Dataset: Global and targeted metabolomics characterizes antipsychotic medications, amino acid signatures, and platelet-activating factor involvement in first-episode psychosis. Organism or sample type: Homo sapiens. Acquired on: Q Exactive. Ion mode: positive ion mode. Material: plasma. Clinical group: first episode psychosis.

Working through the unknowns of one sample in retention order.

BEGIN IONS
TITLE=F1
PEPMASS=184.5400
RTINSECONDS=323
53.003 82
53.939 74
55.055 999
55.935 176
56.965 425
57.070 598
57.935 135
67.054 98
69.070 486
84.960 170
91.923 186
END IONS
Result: Unassigned.

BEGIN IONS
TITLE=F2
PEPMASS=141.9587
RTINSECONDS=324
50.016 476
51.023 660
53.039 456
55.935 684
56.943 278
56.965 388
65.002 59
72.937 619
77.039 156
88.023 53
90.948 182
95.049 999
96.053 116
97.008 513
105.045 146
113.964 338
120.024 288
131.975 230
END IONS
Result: Reads as iron adduct ion (FeC3H4NO2+). Confidence 0.97.

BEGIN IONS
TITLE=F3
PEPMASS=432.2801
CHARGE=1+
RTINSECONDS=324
56.050 98
60.045 109
70.065 45
84.081 152
89.060 999 C4H9O2+
90.063 42
133.086 417 C6H13O3+
415.254 435 C18H39O10+
416.256 54
432.280 245 C18H42NO10+ (precursor)
END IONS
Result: Likely Nonaethylene glycol, OCCOCCOCCOCCOCCOCCOCCOCCOCCO (C18H38O10, [M+NH4]+). Likely class: Organooxygen compounds. Confidence 0.84.
Chance of each structure for C18H38O10 [M+NH4]+: Nonaethylene glycol, OCCOCCOCCOCCOCCOCCOCCOCCOCCO 0.84; none of these 0.16

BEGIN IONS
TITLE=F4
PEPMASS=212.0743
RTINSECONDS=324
50.016 592 C4H2+•
51.023 721 C4H3+
53.003 60 C3HO+
53.039 381 C4H5+
55.055 105 C4H7+
56.965 117
57.070 81 C4H9+
70.028 45 C3H4NO+
70.065 309 C4H8N+
71.073 76
88.076 70 C4H10NO+
95.049 999 C6H7O+
105.045 69
141.001 555 C6H5O2S+
170.028 60 C7H8NO2S+
212.074 337 C10H14NO2S+ (precursor)
END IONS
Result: Ion formula probably C10H14NO2S+. Confidence 0.54.
Chance of each structure for C10H13NO2S [M+H]+: 1-(benzenesulfonyl)pyrrolidine, O=S(=O)(c1ccccc1)N1CCCC1 0.44; none of these 0.56

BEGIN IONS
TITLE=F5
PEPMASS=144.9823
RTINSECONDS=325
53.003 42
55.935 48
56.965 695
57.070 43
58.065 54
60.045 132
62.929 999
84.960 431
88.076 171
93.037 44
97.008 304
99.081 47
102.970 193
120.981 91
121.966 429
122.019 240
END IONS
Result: Reads as inorganic or metal-containing ion. A better scan would help confirm this. Confidence 0.78.

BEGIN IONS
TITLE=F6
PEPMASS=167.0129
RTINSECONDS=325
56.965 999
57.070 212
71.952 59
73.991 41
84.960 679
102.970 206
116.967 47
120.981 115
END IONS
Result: Reads as inorganic or metal-containing ion. Confidence 0.80.

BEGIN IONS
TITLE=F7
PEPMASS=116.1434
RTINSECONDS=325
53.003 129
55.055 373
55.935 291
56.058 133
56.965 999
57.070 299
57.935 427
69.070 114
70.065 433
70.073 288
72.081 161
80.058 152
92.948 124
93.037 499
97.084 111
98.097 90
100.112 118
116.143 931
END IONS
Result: Losses from the precursor: C3H9N to 57.070. Fragments with one fitting formula: 100.112 C6H14N+, 72.081 C4H10N+, 57.070 C4H9+.

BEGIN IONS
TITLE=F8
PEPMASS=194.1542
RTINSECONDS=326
50.016 48 C4H2+•
51.023 90 C4H3+
55.055 71 C4H7+
56.050 67 C3H6N+
56.965 79
58.065 48 C3H8N+
67.054 126 C5H7+
70.065 67 C4H8N+
79.054 84 C6H7+
81.070 105 C6H9+
93.070 57 C7H9+
95.049 73 C6H7O+
98.060 56 C5H8NO+
107.049 72 C7H7O+
110.071 66
135.044 58
138.066 110
194.154 999 C12H20NO+ (precursor)
END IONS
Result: The ion is C12H20NO+. A better scan would help confirm this. Confidence 0.96.
Chance of each structure for C12H19NO [M+H]+: 1-azatricyclo[7.3.1.05,13]tridecan-2-one, O=C1CCC2CCCC3CCCN1C32 0.17; none of these 0.83
